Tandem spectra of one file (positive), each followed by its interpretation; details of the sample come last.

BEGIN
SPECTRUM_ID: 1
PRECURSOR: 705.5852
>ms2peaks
664.4630=4.5%;579.9752=8.7%
566.5234=5.2%;565.5870=4.5%
565.5181=4.1%;564.5109=5.2% C32H71NO4P+
563.4971=22.0%;551.3159=4.2%
434.9915=4.1%;355.3228=5.1%
320.1365=4.4%;245.1388=5.1%
239.2375=6.0% C16H31O+;189.1594=4.1% C9H21N2O2+
186.0793=5.0%;185.0743=16.8%
184.0720=100.0% C5H15NO4P+;163.9148=4.0%
140.0795=5.3%;117.0896=4.9%
104.1063=4.7% C5H14NO+;98.9845=5.4% H4O4P+
END
Tentatively the lipid SM 34:0;O2 (C39H81N2O6P, [M+H]+). Confidence 0.58. Retention 552 s.

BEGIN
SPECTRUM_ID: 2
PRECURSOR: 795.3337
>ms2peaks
737.2786=6.8%;643.0253=6.1%
599.0811=5.7%;593.3487=6.8%
592.8259=6.1%;529.4644=5.5%
490.9878=6.0%;489.0760=5.7% C24H18NaO10+
442.1895=5.1%;424.9384=7.1%
411.1771=6.0%;410.2201=6.4%
410.1626=32.2%;409.2059=23.5%
409.1625=100.0%;401.7108=5.6%
401.0338=5.4%;397.0588=5.1% C20H13O9+
370.2361=6.1%;269.1026=8.5% C13H17O6+
171.0587=5.3%;106.0708=5.3%
END
Tentative composition C44H52NaO12+. Another ion of the same compound would help confirm this. Confidence 0.68. Retention 338 s.

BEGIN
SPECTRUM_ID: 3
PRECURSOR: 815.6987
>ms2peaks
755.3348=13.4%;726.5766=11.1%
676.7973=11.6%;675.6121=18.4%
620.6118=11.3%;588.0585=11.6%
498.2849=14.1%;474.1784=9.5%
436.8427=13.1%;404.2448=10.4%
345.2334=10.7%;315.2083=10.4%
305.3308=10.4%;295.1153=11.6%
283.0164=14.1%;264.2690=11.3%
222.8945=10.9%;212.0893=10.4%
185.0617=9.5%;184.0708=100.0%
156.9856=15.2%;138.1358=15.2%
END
Tentative composition C47H96N2O6P+. Retention 438 s.

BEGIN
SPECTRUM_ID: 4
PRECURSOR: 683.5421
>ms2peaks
608.3845=8.0%;597.9674=4.5%
589.3944=4.9%;554.4523=4.9%
551.3330=7.2%;541.2433=4.3%
496.2709=5.1%;428.3134=4.9%
427.2937=4.4%;354.2695=22.9%
353.2672=100.0%;352.2492=4.5%
347.0530=4.7%;320.9445=4.4%
286.0341=5.2%;282.0040=4.9%
250.1534=4.5%;186.0799=4.3%
153.1266=4.4% C10H17O+;150.0039=4.5%
133.0871=5.4%;127.0462=4.5%
END
Composition C38H76NaO8+; not identified further. This scan alone may not settle the call. Confidence 0.97. Retention 503 s.

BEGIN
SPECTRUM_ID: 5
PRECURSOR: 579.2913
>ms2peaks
533.3043=6.2%;523.0436=6.2%
495.1437=8.4%;473.1356=6.8%
373.1640=7.2%;371.2159=7.1%
359.2268=7.9%;319.1592=6.6%
313.1927=6.5%;303.1591=13.9%
302.1468=13.6%;301.1389=100.0% C16H22NaO4+
293.2025=7.2%;256.1468=9.4%
245.0771=8.7% C12H14NaO4+;206.2389=6.5%
199.1777=8.2%;147.9681=6.2%
133.0665=7.6%;129.0963=6.5%
86.0920=6.9%;82.9431=7.1%
END
Tentative composition C32H44NaO8+. This scan alone may not settle the call. Confidence 0.69. Retention 440 s.

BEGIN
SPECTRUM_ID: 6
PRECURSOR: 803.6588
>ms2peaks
803.6647=13.2% C45H92N2O7P+ precursor;755.5045=9.8%
740.5426=10.8%;725.6501=10.2%
689.6313=9.4%;661.6225=14.5%
638.7531=9.8%;602.5896=10.8% C40H76NO2+
453.2813=12.3%;452.2873=10.4%
417.0261=10.0%;376.0498=13.6%
340.3203=10.2% C21H42NO2+;308.2975=8.9% C20H38NO+
243.2441=13.0% C14H31N2O+;207.0963=9.8%
185.0791=10.2%;184.0719=100.0% C5H15NO4P+
175.0913=11.7%;151.0722=12.1% C4H11N2O4+
115.1105=10.4% C7H15O+;95.0452=9.8%
END
Tentative composition C45H92N2O7P+. Retention 479 s.

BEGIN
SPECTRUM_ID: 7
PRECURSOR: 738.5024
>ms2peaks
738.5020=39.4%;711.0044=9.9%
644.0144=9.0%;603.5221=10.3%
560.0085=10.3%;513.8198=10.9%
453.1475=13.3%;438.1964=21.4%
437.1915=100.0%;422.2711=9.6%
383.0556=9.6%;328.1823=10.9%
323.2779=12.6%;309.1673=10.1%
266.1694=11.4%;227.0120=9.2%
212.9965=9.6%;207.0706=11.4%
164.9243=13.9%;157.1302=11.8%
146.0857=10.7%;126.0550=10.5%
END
Tentative composition C41H73NO8P+. This scan alone may not settle the call. Retention 369 s.

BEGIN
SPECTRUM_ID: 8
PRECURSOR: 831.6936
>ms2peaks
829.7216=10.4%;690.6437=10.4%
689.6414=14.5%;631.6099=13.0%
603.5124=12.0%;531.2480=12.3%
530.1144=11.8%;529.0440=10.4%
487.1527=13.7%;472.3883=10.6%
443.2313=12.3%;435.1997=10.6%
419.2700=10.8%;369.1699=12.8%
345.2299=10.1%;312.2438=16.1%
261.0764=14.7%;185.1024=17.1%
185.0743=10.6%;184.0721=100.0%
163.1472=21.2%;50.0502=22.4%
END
Tentatively the lipid SM 42:0;O4 (C47H97N2O8P, [M+H-H2O]+). Retention 457 s.

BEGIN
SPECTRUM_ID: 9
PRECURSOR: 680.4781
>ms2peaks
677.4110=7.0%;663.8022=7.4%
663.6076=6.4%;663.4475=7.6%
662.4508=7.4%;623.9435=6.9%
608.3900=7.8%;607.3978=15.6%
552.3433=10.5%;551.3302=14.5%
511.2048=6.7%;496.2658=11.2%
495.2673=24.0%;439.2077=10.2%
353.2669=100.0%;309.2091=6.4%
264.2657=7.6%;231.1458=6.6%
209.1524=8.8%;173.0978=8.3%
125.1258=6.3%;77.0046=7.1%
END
Tentative composition C42H67NO4P+. This scan alone may not settle the call. Retention 504 s.

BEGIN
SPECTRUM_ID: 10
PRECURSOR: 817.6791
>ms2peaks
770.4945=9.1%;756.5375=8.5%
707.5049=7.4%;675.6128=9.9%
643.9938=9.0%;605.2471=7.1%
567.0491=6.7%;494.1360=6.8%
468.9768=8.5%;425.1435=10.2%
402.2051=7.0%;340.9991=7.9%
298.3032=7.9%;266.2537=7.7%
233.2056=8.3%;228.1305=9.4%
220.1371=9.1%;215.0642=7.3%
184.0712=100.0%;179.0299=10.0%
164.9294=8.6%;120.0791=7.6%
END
Tentative composition C46H94N2O7P+. Retention 480 s.

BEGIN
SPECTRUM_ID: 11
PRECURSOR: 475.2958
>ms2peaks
401.2289=8.6%;364.1824=13.3%
363.1689=50.4% C20H28O4P+;361.2983=8.1%
335.2019=9.7%;323.2242=9.6%
308.1095=22.9%;307.1093=63.9% C16H20O4P+
289.0545=8.8%;252.0469=19.1%
251.0450=100.0% C12H12O4P+;248.1735=8.9%
248.0889=8.6%;222.9954=7.5%
189.0310=9.2% C7H10O4P+;185.0807=7.3%
175.0124=9.6%;157.0280=8.3%
124.9282=8.4%;105.0680=7.5%
98.9707=8.3%;63.9113=8.4%
END
Tentative composition C28H44O4P+. Class: Organic phosphoric acids and derivatives. Confidence 0.58. Retention 492 s.
Chance of each structure for C28H43O4P [M+H]+: CC(C)(C)CC(C)(C)c1ccc(OP(=O)(O)Oc2ccc(C(C)(C)CC(C)(C)C)cc2)cc1: 20%; bis(4-tert-butylphenyl) 2-ethylhexyl phosphate, CCCCC(CC)COP(=O)(Oc1ccc(C(C)(C)C)cc1)Oc1ccc(C(C)(C)C)cc1: 18%; bis(2,4-ditert-butylphenyl) hydrogen phosphate, CC(C)(C)c1ccc(OP(=O)(O)Oc2ccc(C(C)(C)C)cc2C(C)(C)C)c(C(C)(C)C)c1: 5%; bis(4-octylphenyl) hydrogen phosphate, CCCCCCCCc1ccc(OP(=O)(O)Oc2ccc(CCCCCCCC)cc2)cc1: 4%; other: 53%

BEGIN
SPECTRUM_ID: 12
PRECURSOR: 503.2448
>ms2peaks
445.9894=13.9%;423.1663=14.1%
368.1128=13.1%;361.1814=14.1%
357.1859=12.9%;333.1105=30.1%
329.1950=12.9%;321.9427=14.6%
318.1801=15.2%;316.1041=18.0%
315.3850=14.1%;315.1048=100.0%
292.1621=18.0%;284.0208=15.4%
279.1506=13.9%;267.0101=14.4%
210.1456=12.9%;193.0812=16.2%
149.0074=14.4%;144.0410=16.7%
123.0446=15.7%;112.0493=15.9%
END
Losses from the precursor: C6H10O4 to 357.1859. Small ions: 112.0493 C4H6N3O+. Formula: undetermined. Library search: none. Retention 280 s.

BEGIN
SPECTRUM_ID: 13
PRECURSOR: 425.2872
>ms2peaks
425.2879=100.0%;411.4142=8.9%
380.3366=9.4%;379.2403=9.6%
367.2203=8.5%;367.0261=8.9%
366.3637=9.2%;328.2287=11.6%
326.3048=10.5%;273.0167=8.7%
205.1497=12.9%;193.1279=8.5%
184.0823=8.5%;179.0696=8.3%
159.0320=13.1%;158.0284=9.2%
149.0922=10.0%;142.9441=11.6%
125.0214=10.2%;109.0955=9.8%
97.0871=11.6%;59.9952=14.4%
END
Tentative composition C22H42NaO6+. Another ion of the same compound would help confirm this. Retention 513 s.

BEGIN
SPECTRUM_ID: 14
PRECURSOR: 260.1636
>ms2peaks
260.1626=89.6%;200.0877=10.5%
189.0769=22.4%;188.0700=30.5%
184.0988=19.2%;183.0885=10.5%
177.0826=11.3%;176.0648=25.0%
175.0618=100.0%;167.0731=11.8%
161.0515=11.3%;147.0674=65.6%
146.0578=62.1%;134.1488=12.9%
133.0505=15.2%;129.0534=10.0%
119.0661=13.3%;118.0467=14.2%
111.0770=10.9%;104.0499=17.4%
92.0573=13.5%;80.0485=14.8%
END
Composition C16H22NO2+; not identified further. This scan alone may not settle the call. Retention 420 s.

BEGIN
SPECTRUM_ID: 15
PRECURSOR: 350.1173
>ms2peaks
334.1113=15.5%;330.2006=12.8%
312.1907=24.0%;279.1340=10.1% C14H19N2O4+
277.1046=11.0%;261.1041=11.5% C14H17N2OS+
259.1048=10.3%;259.0640=15.8%
253.0608=11.4% C14H9N2O3+;202.1260=10.1%
193.0622=11.0% C9H9N2O3+;173.0692=14.2%
161.0769=10.6%;161.0423=25.4%
160.0411=100.0%;143.0693=21.8%
116.0295=11.4%;114.0370=35.0% C5H8NS+
107.0744=12.0%;106.0631=38.8%
87.0255=11.5% C4H7S+;83.0265=10.4%
END
Tentative composition C16H20N3O4S+. Confidence 0.69. Retention 263 s.

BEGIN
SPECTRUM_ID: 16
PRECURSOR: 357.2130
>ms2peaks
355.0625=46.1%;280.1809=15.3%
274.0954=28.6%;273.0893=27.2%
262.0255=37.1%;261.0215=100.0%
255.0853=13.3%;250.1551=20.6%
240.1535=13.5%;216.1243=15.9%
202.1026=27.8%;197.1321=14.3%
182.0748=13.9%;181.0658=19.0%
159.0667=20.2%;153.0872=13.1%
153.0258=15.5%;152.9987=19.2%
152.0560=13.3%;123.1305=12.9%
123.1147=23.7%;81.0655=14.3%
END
Tentative composition C16H29N4O5+. This spectrum alone may not be enough to confirm it. Some main peaks are unassigned, so the spectrum may be mixed. Retention 228 s.

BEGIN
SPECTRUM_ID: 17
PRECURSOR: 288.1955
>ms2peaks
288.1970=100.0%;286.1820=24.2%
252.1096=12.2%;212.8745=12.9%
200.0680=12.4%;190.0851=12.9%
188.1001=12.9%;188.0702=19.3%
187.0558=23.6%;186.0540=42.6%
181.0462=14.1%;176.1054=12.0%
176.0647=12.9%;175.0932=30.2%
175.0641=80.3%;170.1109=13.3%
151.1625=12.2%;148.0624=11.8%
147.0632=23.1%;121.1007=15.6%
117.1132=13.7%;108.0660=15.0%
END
Tentative composition C18H26NO2+. Some main peaks are unassigned, so the spectrum may be mixed. Retention 556 s.

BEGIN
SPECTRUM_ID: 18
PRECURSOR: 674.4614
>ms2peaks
546.3157=6.5%;546.3045=7.1% C30H44NO8+
545.3130=7.8% C31H45O8+;529.2975=6.5%
528.3008=10.8%;527.3000=32.3%
490.2498=16.7%;489.2458=18.3% C27H37O8+
472.2436=16.1%;471.2358=28.2%
434.1893=20.2%;433.1862=50.4% C23H29O8+
416.1768=11.0%;415.1750=36.9%
379.2607=9.2% C26H35O2+;326.1935=6.8%
324.1875=28.0%;323.1852=100.0% C18H27O5+
268.1206=12.1%;267.1220=98.1% C14H19O5+
219.1732=12.4% C15H23O+ (*Cc1cc(C(C)(C)C)c(O)c(C(C)(C)C)c1);149.0612=7.2%
END
[M+NH4]+ of C39H60O8, probably CC(C)(C)c1cc(CCC(=O)OCC(CO)(CO)COC(=O)CCc2cc(C(C)(C)C)c(O)c(C(C)(C)C)c2)cc(C(C)(C)C)c1O. Confidence 0.76. Retention 510 s.
Chance of each structure for C39H60O8 [M+NH4]+: CC(C)(C)c1cc(CCC(=O)OCC(CO)(CO)COC(=O)CCc2cc(C(C)(C)C)c(O)c(C(C)(C)C)c2)cc(C(C)(C)C)c1O: 76%; other: 24%

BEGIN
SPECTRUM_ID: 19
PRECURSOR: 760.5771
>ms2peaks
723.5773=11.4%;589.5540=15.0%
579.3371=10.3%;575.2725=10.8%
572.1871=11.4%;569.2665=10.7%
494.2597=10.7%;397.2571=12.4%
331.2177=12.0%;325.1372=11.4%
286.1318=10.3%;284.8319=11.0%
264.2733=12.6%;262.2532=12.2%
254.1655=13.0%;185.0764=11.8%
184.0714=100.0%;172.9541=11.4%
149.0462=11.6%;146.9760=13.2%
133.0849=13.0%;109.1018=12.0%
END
Tentative composition C42H81NO8P+. What was isolated is the M+2 isotope of that ion. Retention 485 s.

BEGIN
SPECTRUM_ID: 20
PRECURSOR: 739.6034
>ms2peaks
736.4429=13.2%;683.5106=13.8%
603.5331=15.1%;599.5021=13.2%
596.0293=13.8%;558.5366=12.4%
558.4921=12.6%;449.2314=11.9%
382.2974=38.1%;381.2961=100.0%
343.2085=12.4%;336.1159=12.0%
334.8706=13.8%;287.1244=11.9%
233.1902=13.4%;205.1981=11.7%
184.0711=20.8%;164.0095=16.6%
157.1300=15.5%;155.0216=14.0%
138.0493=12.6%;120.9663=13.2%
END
Tentative composition C42H84NaO8+. This scan alone may not settle the call. Retention 551 s.

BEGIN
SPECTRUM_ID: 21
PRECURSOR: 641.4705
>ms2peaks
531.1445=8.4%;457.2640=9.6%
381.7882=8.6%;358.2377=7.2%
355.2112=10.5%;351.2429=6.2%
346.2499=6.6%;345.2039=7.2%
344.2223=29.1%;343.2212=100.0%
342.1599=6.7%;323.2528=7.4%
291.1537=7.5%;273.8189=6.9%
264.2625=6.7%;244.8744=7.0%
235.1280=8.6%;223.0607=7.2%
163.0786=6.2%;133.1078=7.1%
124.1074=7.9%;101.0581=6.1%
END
Tentative composition C38H66NaO6+. This scan alone may not settle the call. Retention 467 s.

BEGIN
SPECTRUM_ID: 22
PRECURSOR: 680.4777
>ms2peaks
664.4546=30.5% C41H63NO4P+;663.4481=31.5%
608.3829=11.8% C37H55NO4P+;607.3921=65.1% C38H56O4P+
564.5994=12.3%;552.3370=16.9%
551.3267=38.7% C34H48O4P+;496.2704=18.2%
495.2672=100.0% C30H40O4P+;475.4951=12.1%
439.2050=11.4% C26H32O4P+;424.9752=12.1%
418.3503=13.9% C30H44N+;363.0687=12.1%
349.2711=11.4%;337.2357=11.6%
325.2070=12.5%;320.2326=13.9% C16H35NO3P+
295.8669=12.3%;264.2657=12.9%
208.0986=12.3%;135.1152=11.4%
END
Tentative composition C42H67NO4P+. Confidence 0.58. Retention 534 s.

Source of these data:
Study organism: Homo sapiens
Acquired on: maXis
Preparation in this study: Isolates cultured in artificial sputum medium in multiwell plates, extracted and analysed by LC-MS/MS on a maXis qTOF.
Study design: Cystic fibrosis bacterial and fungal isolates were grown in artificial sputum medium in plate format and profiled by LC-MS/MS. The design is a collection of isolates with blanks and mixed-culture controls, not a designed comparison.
Medium: artificial sputum medium
Material: culture
Title: CF Strains ASM Media
Accession: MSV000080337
